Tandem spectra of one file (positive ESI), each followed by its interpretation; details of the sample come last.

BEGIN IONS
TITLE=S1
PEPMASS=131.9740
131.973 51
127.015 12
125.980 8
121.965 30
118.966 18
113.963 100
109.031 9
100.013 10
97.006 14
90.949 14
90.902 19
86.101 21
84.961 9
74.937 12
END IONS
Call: Reads as inorganic or metal-containing ion. (p = 0.80). Elutes at 10.1 min.

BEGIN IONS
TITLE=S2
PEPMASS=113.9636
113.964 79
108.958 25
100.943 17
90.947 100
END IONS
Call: Reads as inorganic or metal-containing ion. (p = 0.80). Elutes at 10.1 min.

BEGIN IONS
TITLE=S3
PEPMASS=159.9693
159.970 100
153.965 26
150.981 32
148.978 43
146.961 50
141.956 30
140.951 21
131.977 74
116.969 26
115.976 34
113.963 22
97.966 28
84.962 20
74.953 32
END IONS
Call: Reads as inorganic or metal-containing ion. A better scan would help confirm this. (p = 0.78). Elutes at 10.1 min.

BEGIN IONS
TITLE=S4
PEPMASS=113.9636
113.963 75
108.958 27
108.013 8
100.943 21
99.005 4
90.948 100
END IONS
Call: Reads as inorganic or metal-containing ion. (p = 0.80). Elutes at 10.1 min.

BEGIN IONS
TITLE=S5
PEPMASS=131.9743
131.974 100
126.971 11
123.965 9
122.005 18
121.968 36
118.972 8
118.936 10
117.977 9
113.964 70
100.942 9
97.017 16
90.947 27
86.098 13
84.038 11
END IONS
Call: Reads as inorganic or metal-containing ion. (p = 0.80). Elutes at 10.1 min.

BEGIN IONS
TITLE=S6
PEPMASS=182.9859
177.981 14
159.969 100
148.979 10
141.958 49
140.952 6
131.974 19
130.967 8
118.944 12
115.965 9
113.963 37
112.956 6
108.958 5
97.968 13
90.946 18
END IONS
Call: Reads as inorganic or metal-containing ion. (p = 0.80). Elutes at 10.1 min.

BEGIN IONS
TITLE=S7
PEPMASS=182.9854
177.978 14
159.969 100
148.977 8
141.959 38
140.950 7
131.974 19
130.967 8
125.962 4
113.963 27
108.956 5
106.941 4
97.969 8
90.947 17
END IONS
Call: Reads as inorganic or metal-containing ion. A better scan would help confirm this. (p = 0.78). Elutes at 10.1 min.

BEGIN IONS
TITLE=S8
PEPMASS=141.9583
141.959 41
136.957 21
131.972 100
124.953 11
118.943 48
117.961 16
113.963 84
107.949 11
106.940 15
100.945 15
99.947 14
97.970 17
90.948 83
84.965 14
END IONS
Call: Reads as inorganic or metal-containing ion. (p = 0.80). Elutes at 10.1 min.

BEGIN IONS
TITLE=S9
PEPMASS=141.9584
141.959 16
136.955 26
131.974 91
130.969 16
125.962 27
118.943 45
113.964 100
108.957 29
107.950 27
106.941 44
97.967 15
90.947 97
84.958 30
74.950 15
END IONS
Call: Reads as inorganic or metal-containing ion. (p = 0.80). Elutes at 10.2 min.

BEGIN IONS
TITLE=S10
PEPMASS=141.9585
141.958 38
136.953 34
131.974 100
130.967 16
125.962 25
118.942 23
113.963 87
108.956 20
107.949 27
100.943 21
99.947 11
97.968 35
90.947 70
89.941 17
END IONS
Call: Reads as inorganic or metal-containing ion. (p = 0.80). Elutes at 10.2 min.

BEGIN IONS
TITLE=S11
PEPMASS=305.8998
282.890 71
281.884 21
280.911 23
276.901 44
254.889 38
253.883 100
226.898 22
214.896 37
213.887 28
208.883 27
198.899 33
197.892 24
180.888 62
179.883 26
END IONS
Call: Reads as inorganic or metal-containing ion. A better scan would help confirm this. (p = 0.77). Elutes at 10.2 min.

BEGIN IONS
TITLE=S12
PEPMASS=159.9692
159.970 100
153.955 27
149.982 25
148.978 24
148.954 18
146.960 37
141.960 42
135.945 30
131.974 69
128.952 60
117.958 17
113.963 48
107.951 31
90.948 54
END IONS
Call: Reads as inorganic or metal-containing ion. A better scan would help confirm this. (p = 0.78). Elutes at 10.2 min.

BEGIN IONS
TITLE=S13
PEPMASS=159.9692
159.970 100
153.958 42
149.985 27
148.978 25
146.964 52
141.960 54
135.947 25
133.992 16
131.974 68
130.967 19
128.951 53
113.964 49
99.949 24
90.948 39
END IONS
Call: Reads as inorganic or metal-containing ion. (p = 0.80). Elutes at 10.2 min.

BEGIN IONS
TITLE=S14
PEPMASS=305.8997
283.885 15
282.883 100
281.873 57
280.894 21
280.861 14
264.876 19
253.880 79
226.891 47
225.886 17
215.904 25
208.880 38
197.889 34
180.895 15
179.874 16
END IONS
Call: Reads as inorganic or metal-containing ion. A better scan would help confirm this. (p = 0.78). Elutes at 10.2 min.

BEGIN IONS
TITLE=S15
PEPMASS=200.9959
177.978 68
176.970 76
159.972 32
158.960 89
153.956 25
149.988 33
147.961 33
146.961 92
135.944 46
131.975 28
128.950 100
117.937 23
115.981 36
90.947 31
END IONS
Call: Reads as inorganic or metal-containing ion. (p = 0.80). Elutes at 10.2 min.

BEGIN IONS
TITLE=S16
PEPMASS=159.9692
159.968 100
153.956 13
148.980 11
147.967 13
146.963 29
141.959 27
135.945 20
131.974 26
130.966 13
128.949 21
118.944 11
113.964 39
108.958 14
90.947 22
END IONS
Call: Reads as inorganic or metal-containing ion. A better scan would help confirm this. (p = 0.78). Elutes at 10.2 min.

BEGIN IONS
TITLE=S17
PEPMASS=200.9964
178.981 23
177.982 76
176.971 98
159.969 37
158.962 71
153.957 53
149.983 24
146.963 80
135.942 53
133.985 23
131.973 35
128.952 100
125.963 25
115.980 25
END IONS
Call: Reads as inorganic or metal-containing ion. (p = 0.80). Elutes at 10.3 min.

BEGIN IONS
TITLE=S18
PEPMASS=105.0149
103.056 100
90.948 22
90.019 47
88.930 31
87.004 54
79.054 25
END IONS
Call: Neutral losses: H2O to 87.004. Elutes at 10.3 min.

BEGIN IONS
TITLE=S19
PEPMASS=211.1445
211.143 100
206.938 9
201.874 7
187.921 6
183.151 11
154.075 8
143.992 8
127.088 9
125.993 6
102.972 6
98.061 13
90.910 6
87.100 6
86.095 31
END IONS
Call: Likely formula C11H18N2O2 ([M+H]+, ion C11H19N2O2+). Elutes at 10.3 min.

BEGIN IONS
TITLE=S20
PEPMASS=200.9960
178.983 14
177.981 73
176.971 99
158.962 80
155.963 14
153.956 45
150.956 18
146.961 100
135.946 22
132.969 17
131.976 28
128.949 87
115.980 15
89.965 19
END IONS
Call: Reads as inorganic or metal-containing ion. (p = 0.80). Elutes at 10.3 min.

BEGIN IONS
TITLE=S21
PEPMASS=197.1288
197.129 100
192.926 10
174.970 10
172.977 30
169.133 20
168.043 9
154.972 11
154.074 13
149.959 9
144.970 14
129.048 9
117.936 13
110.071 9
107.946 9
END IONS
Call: Best ion formula, uncertain: C10H17N2O2+. A better scan would help confirm this. Elutes at 10.3 min.

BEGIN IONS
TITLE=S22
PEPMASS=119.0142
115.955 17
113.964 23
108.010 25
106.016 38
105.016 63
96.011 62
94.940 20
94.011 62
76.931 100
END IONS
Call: Reads as inorganic or metal-containing ion. A better scan would help confirm this. (p = 0.67). Elutes at 10.3 min.

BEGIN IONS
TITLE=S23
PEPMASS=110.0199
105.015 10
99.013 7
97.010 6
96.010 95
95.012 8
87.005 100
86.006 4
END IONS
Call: Likely magnesium adduct ion: MgC2H7O2Na+. A better scan would help confirm this. (p = 0.80). Elutes at 10.4 min.

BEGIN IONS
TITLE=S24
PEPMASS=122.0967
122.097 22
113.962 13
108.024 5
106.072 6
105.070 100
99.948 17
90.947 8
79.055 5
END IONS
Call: Ion formula C8H12N+; adduct and structure open. Likely class: Benzene and substituted derivatives. A better scan would help confirm this. (p = 0.96). Elutes at 10.4 min.
Peak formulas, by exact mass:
- 122.097 C8H12N+ precursor
- 105.070 C8H9+ loss of NH3
- 79.055 C6H7+ loss of C2H5N

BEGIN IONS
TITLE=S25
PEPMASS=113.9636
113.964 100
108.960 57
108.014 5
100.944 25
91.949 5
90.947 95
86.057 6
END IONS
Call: Reads as inorganic or metal-containing ion. (p = 0.80). Elutes at 10.6 min.

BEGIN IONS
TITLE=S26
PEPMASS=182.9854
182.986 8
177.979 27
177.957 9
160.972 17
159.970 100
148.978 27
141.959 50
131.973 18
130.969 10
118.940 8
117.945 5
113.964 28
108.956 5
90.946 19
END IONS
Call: Reads as inorganic or metal-containing ion. (p = 0.80). Elutes at 10.6 min.

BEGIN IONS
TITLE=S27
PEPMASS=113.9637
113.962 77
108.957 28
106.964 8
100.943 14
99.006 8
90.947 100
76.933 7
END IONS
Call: Likely iron adduct ion: FeC2H4NO+. (p = 0.96). Elutes at 10.6 min.

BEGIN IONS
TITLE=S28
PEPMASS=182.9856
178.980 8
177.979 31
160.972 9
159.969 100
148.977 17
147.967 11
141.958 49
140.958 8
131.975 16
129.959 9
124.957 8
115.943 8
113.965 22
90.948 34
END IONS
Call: Reads as inorganic or metal-containing ion. A better scan would help confirm this. (p = 0.78). Elutes at 10.7 min.

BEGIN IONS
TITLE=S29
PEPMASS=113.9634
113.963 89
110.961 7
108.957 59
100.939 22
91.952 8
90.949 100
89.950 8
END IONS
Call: Reads as inorganic or metal-containing ion. (p = 0.80). Elutes at 10.7 min.

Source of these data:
Mass spectrometer: maXis 4G
Run type: blank
Project: AMG Bloom Attack
